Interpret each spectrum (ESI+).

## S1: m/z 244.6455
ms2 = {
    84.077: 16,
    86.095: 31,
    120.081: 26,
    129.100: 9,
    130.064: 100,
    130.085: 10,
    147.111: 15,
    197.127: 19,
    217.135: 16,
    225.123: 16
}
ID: Unassigned. tR 1.6 min.

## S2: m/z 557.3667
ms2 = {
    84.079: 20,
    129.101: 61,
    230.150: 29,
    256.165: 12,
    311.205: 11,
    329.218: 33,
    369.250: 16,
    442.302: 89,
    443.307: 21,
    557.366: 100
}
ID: By mass alone: 84.079 C5H10N+. Possible markers: 84.079 (lysine or pipecolate immonium). tR 1.6 min.

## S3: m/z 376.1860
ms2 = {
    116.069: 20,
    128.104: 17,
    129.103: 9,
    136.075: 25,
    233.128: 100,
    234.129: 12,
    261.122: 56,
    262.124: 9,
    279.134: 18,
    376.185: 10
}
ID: [M+H]+ of C19H25N3O5; a weak lead is Pro-Tyr-Pro, O=C(NC(Cc1ccc(O)cc1)C(=O)N1CCCC1C(=O)O)C1CCCN1 or something close to it. tR 1.7 min.
Chance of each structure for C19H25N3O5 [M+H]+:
- 0.57 Pro-Tyr-Pro, O=C(NC(Cc1ccc(O)cc1)C(=O)N1CCCC1C(=O)O)C1CCCN1
- 0.04 Tyr-Pro-Pro, NC(Cc1ccc(O)cc1)C(=O)N1CCCC1C(=O)N1CCCC1C(=O)O
- 0.39 something else
Peaks:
- 136.075 = C8H10NO+
- 233.128 = C13H17N2O2+
- 261.122 = C14H17N2O3+
- 279.134 = C14H19N2O4+
- 376.185 = precursor

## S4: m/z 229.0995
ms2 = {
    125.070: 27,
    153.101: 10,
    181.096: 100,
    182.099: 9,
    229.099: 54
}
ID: [M+H]+ of C10H16N2O2S; a weak lead is cyclo(methionylpropyl), CSCCC1NC(=O)C2CCCN2C1=O or something close to it. tR 1.7 min.
Chance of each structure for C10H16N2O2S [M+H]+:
- 0.60 cyclo(methionylpropyl), CSCCC1NC(=O)C2CCCN2C1=O
- 0.40 something else
Peaks:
- 125.070 = C6H9N2O+
- 153.101 = C8H13N2O+
- 181.096 = C9H13N2O2+
- 229.099 = precursor

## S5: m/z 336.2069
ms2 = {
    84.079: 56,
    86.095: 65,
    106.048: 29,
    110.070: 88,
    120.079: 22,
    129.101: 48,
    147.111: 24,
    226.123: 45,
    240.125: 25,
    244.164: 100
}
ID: By mass alone: 147.111 C6H15N2O2+, 106.048 C3H8NO3+, 86.095 C5H12N+. Possible markers: 86.095 (leucine or isoleucine immonium). tR 1.7 min.

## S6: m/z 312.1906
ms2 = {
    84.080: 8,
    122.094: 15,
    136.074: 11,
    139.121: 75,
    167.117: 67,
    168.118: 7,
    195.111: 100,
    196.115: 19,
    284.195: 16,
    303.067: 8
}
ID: Ion formula probably C15H26N3O4+. The call may need more than this one scan. tR 1.7 min.
Peaks:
- 84.080 = C5H10N+
- 136.074 = C8H10NO+
- 139.121 = C8H15N2+
- 167.117 = C9H15N2O+
- 195.111 = C10H15N2O2+
- 284.195 = C14H26N3O3+

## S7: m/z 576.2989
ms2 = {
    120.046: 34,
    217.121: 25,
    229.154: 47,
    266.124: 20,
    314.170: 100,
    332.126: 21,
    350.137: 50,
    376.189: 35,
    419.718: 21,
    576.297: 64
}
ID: No confident match or formula. tR 1.8 min.

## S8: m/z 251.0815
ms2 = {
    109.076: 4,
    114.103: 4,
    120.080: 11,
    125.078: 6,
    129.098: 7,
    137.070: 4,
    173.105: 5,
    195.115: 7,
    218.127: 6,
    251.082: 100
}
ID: Composition C10H16N2NaO2S+; not identified further. This ion alone may not settle the call. tR 1.8 min.

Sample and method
Source given for the study: Escherichia coli
Acquired on: maXis 4G
Study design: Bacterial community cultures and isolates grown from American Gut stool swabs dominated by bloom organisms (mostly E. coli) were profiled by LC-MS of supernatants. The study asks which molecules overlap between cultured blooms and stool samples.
Material: culture supernatant
Extract: solid-phase extraction, methanol eluate
Medium: tryptic soy broth
Study: AMG Bloom Attack
